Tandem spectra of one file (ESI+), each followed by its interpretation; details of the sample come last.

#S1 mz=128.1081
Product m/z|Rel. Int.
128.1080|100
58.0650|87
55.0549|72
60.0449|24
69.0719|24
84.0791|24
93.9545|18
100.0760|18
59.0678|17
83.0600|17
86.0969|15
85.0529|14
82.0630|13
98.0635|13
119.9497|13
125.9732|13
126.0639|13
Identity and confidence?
Precursor loses C2H4 to 100.0760, C2H2O to 86.0969, C5H8 to 60.0449. Low-mass fragments fit 100.0760 C5H10NO+, 86.0969 C5H12N+, 60.0449 C2H6NO+, 58.0650 C3H8N+, 55.0549 C4H7+. No confident formula. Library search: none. Retention time: 706 s.

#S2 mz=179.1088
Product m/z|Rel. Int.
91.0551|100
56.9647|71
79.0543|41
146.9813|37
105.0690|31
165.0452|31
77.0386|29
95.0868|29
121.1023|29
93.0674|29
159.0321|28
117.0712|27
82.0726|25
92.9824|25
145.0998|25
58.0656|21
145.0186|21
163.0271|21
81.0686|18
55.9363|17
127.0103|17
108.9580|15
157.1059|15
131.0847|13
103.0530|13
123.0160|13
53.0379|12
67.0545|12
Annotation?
Low-mass fragments fit 91.0551 C7H7+, 67.0545 C5H7+. No confident formula. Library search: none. Retention time: 611 s.

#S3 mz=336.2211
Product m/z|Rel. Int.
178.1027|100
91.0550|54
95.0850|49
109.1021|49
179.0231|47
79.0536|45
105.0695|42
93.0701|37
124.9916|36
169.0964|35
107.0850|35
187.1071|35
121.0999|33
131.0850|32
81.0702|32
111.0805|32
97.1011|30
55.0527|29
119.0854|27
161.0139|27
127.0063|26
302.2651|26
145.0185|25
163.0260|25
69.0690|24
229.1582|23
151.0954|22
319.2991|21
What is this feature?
Low-mass fragments fit 131.0850 C10H11+, 119.0854 C9H11+, 109.1021 C8H13+, 107.0850 C8H11+, 105.0695 C8H9+, 97.1011 C7H13+, 95.0850 C7H11+, 93.0701 C7H9+, 91.0550 C7H7+, 81.0702 C6H9+, 79.0536 C6H7+, 69.0690 C5H9+. No confident formula. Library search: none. Retention time: 607 s.

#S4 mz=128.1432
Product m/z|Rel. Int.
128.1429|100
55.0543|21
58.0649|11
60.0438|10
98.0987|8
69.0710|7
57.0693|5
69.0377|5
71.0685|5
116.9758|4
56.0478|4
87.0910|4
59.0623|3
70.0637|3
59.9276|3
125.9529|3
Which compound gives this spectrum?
Ion formula C8H18N+; adduct and structure open. A better scan would help confirm this. Retention time: 927 s.

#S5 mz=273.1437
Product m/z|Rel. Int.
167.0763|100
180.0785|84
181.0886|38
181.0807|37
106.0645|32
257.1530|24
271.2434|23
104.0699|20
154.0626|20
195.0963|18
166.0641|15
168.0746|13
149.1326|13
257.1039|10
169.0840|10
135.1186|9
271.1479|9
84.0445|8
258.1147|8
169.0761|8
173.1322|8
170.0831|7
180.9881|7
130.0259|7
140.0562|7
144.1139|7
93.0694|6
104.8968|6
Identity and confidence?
Precursor loses C6H6 to 195.0963. Low-mass fragments fit 106.0645 C7H8N+, 104.0699 C4H10NO2+, 93.0694 C7H9+, 84.0445 C4H6NO+. No confident formula. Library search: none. Retention time: 698 s.

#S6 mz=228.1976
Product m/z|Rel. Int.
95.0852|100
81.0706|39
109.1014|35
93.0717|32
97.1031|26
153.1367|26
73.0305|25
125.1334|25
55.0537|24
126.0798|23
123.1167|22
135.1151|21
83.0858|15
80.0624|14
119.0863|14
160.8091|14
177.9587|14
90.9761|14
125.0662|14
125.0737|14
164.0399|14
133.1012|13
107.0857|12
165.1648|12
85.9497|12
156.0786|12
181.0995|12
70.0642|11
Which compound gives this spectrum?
Low-mass fragments fit 123.1167 C9H15+, 109.1014 C8H13+, 83.0858 C6H11+, 81.0706 C6H9+. No confident formula. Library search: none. Retention time: 704 s.

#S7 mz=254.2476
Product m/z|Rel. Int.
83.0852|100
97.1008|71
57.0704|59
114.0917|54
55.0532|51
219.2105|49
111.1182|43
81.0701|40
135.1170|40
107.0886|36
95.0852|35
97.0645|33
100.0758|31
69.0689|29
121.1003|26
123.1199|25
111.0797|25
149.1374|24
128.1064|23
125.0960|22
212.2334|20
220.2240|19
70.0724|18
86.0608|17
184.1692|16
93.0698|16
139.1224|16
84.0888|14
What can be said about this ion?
Likely formula C16H31NO ([M+H]+, ion C16H32NO+). Class: Fatty Acyls. Retention time: 606 s.
Peaks: 55.0532 = C4H7+ (C12H25NO lost) | 57.0704 = C4H9+ (C12H23NO lost) | 69.0689 = C5H9+ (C11H23NO lost) | 81.0701 = C6H9+ (C10H23NO lost) | 83.0852 = C6H11+ (C10H21NO lost) | 86.0608 = C4H8NO+ (C12H24 lost) | 93.0698 = C7H9+ (C9H23NO lost) | 95.0852 = C7H11+ (C9H21NO lost) | 97.0645 = C6H9O+ (C10H23N lost) | 97.1008 = C7H13+ (C9H19NO lost) | 100.0758 = C5H10NO+ (C11H22 lost) | 111.0797 = C7H11O+ (C9H21N lost) | 114.0917 = C6H12NO+ (C10H20 lost) | 121.1003 = C9H13+ (C7H19NO lost) | 125.0960 = C8H13O+ (C8H19N lost) | 128.1064 = C7H14NO+ (C9H18 lost) | 135.1170 = C10H15+ (C6H17NO lost) | 184.1692 = C11H22NO+ (C5H10 lost) | 219.2105 = C16H27+ (H2O + NH3 lost)

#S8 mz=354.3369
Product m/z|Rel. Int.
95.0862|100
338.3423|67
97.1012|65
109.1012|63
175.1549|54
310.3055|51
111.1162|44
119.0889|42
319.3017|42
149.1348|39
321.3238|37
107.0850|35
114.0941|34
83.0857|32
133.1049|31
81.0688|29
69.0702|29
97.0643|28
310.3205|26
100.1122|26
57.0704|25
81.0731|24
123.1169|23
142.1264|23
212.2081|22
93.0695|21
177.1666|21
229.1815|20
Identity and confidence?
Ion formula C22H44NO2+; adduct and structure open. Retention time: 644 s.

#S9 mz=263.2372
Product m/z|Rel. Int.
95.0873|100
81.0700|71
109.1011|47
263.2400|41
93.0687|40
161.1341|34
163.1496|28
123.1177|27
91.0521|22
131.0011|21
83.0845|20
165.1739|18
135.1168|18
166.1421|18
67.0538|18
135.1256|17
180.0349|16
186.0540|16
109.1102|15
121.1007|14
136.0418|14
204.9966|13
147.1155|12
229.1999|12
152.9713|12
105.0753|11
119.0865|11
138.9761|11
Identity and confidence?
Ion formula C18H31O+; adduct and structure open. Retention time: 620 s.

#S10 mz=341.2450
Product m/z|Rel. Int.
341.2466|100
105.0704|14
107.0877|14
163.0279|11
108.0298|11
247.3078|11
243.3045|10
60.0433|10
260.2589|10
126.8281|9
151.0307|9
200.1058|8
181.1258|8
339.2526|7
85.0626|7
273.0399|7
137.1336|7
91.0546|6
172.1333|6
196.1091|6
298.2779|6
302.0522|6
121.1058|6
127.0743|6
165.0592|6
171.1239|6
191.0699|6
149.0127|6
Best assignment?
Ion formula C21H34NaO2+; adduct and structure open. Another ion of the same compound would help confirm this. Retention time: 612 s.

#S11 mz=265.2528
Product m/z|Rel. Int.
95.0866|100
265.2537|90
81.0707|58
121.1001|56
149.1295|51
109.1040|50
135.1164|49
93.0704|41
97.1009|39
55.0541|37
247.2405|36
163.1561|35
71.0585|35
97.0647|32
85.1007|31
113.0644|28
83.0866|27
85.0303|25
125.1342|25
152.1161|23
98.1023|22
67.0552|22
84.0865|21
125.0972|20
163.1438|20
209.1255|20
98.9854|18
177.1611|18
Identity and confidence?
Ion formula C18H33O+; adduct and structure open. Retention time: 638 s.

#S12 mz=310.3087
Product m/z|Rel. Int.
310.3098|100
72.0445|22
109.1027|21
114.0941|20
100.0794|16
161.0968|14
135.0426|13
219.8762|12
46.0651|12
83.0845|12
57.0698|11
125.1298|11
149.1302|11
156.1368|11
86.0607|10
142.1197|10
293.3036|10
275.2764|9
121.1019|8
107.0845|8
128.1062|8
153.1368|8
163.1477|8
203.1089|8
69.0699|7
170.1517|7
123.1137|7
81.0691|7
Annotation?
Tentatively the lipid FA 20:1 amide (C20H39NO, [M+H]+). Retention time: 675 s.

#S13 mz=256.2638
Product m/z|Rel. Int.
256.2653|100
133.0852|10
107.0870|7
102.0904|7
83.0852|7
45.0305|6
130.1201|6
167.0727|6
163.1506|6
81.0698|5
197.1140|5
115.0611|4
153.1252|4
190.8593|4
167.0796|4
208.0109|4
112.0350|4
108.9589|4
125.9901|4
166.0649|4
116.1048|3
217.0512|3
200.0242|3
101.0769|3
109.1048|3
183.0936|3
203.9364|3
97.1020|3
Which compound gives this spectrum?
Low-mass fragments fit 97.1020 C7H13+, 83.0852 C6H11+. No confident formula. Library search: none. Retention time: 638 s.

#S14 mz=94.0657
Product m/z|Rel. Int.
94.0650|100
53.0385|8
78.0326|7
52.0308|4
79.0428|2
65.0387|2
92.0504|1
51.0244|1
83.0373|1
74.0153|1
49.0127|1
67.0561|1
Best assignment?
Low-mass fragments fit 92.0504 C6H6N+, 65.0387 C5H5+, 53.0385 C4H5+. No confident formula. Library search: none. Retention time: 691 s.

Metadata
Source: Dictyotales
MS platform: UHPLC-ESI-MS qTof
Preparation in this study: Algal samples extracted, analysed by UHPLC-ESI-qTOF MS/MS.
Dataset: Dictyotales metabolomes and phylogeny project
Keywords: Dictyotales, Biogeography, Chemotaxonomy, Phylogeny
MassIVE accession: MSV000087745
